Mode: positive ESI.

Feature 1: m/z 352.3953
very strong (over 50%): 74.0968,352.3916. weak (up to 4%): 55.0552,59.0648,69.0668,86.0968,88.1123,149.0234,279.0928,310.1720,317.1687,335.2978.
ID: Best ion formula, uncertain: C24H50N+. Estimated probability 0.71. It comes off at 8.7 min.
Candidates for C24H49N [M+H]+, with the chance of each: CCCCCCCCC=CCCCCCCCCCCN(CC)CC (in silico) 10%; N,N-diethyl-3,7,11,15-tetramethylhexadec-2-en-1-amine, CCN(CC)CC=C(C)CCCC(C)CCCC(C)CCCC(C)C 4%; something else 86%
Peak formulas, by exact mass: m/z 74.0968 C4H12N+; m/z 86.0968 C5H12N+; m/z 88.1123 C5H14N+; m/z 352.3916 C24H50N+ precursor

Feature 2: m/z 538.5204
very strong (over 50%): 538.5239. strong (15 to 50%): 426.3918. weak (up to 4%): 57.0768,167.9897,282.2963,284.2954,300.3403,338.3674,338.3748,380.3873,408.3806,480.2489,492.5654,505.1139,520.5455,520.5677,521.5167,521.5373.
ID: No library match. Tentative formulas, best first: C34H68NO3+ 0.26. It comes off at 8.7 min.

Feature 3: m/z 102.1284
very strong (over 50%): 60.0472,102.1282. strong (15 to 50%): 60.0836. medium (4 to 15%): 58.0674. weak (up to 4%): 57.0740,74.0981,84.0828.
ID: Best ion formula, uncertain: C6H16N+. It comes off at 8.8 min.

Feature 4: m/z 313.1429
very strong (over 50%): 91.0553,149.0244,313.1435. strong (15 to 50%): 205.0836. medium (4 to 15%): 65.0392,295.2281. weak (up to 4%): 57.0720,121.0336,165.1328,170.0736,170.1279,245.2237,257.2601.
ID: Ion formula C19H21O4+; adduct and structure open. This scan alone may not settle the call. It comes off at 8.8 min.

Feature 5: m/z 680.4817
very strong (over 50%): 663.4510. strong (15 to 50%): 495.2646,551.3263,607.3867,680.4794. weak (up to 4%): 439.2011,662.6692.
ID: Tentatively Tris(2,4-di-tert-butylphenyl)phosphate, CC(C)(C)c1ccc(OP(=O)(Oc2ccc(C(C)(C)C)cc2C(C)(C)C)Oc2ccc(C(C)(C)C)cc2C(C)(C)C)c(C(C)(C)C)c1 (C42H63O4P, [M+NH4]+). Estimated probability 0.61. It comes off at 8.8 min.
Candidates for C42H63O4P [M+NH4]+, with the chance of each: Tris(2,4-di-tert-butylphenyl)phosphate, CC(C)(C)c1ccc(OP(=O)(Oc2ccc(C(C)(C)C)cc2C(C)(C)C)Oc2ccc(C(C)(C)C)cc2C(C)(C)C)c(C(C)(C)C)c1 61%; tris(3,5-ditert-butylphenyl) phosphate, CC(C)(C)c1cc(OP(=O)(Oc2cc(C(C)(C)C)cc(C(C)(C)C)c2)Oc2cc(C(C)(C)C)cc(C(C)(C)C)c2)cc(C(C)(C)C)c1 4%; something else 35%
Peak formulas, by exact mass: m/z 495.2646 C30H40O4P+; m/z 551.3263 C34H48O4P+; m/z 607.3867 C38H56O4P+; m/z 663.4510 C42H64O4P+; m/z 680.4794 C42H67NO4P+ precursor

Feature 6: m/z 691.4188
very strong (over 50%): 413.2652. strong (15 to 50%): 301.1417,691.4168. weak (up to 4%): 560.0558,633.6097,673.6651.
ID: Best ion formula, uncertain: C40H60NaO8+. Estimated probability 0.68. It comes off at 8.8 min.
Peak formulas, by exact mass: m/z 413.2652 C24H38NaO4+; m/z 691.4168 C40H60NaO8+ precursor

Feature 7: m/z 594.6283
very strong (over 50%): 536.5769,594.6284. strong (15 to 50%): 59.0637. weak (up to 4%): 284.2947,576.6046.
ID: Reads as inorganic or metal-containing ion. Estimated probability 0.80. It comes off at 8.8 min.

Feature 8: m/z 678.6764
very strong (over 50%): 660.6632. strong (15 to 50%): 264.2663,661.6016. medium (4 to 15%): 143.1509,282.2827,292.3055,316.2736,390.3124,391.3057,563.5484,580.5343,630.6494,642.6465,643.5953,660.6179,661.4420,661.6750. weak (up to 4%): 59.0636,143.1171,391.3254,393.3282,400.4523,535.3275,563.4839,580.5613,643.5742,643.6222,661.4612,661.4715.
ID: Ion formula C44H88NO3+; adduct and structure open. This scan alone may not settle the call. It comes off at 8.8 min.

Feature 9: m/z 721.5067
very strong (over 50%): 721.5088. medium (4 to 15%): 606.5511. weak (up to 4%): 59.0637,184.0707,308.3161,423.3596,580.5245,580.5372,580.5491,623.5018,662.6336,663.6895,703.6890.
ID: Best ion formula, uncertain: C44H70N2O4P+. Another ion of the same compound would help confirm this. It comes off at 8.8 min.

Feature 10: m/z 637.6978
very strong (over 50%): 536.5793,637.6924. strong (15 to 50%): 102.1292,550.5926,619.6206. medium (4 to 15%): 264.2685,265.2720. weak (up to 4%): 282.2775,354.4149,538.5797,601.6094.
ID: Reads as inorganic or metal-containing ion. Estimated probability 0.80. It comes off at 8.8 min.

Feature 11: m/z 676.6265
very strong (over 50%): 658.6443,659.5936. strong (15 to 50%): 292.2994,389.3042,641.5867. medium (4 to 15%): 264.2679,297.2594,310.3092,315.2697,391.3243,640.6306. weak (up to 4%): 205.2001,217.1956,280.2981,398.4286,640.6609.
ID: Ion formula C43H82NO4+; adduct and structure open. Estimated probability 0.99. It comes off at 8.8 min.
Peak formulas, by exact mass: m/z 264.2679 C18H34N+; m/z 292.2994 C20H38N+; m/z 310.3092 C20H40NO+; m/z 315.2697 C22H35O+; m/z 641.5867 C43H77O3+; m/z 659.5936 C43H79O4+

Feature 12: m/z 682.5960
very strong (over 50%): 682.5909. strong (15 to 50%): 383.3146,409.3293,577.5174,665.4617. medium (4 to 15%): 553.3341,609.3944,664.6638. weak (up to 4%): 265.2507,411.3467,496.2662,497.2607,497.2802,549.4957,552.3624,608.3874,647.6507,665.5866.
ID: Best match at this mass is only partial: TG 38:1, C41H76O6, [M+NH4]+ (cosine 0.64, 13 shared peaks). Tentative formulas, best first: C41H80NO6+ 0.58. Assuming C41H80NO6+: main product ions: 577.5174 C37H69O4+, 411.3467 C25H47O4+, 409.3293 C25H45O4+, 383.3146 C23H43O4+. It comes off at 8.9 min.

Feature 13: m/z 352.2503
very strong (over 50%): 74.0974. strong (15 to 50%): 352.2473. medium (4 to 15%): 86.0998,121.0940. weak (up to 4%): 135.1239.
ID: Best ion formula, uncertain: C20H34NO4+. This scan alone may not settle the call. It comes off at 9.0 min.

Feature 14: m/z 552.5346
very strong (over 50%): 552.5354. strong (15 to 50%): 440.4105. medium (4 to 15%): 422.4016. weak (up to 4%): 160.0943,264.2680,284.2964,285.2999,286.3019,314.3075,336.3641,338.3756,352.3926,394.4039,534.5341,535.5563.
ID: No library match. Tentative formulas, best first: C35H70NO3+ 0.77. Top candidate: [M+H]+ of C35H69NO3. Assuming C35H70NO3+: assigned ions: 440.4105 C27H54NO3+, 394.4039 C26H52NO+, 352.3926 C24H50N+, 336.3641 C23H46N+. It comes off at 9.0 min.

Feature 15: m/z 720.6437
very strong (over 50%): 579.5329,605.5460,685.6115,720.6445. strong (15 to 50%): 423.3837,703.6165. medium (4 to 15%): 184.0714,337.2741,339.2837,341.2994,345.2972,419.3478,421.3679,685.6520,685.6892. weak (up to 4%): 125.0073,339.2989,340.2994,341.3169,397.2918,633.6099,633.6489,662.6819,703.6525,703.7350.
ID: Best ion formula, uncertain: C45H86NO5+. It comes off at 9.0 min.
Peak formulas, by exact mass: m/z 337.2741 C21H37O3+; m/z 421.3679 C27H49O3+; m/z 423.3837 C27H51O3+; m/z 579.5329 C37H71O4+; m/z 605.5460 C39H73O4+; m/z 685.6115 C45H81O4+; m/z 720.6445 C45H86NO5+ precursor

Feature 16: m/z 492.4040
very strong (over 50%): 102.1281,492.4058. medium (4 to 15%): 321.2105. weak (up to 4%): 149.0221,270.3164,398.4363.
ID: Best ion formula, uncertain: C30H54NO4+. This scan alone may not settle the call. Estimated probability 0.72. It comes off at 9.1 min.
Peak formulas, by exact mass: m/z 102.1281 C6H16N+; m/z 492.4058 C30H54NO4+ precursor

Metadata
Organism or sample type: Mus musculus
Strain: C57BL/6
Material: sciatic nerve
Treatment: high-fat diet, diet reversed to control
Time: 24 weeks of age
Title: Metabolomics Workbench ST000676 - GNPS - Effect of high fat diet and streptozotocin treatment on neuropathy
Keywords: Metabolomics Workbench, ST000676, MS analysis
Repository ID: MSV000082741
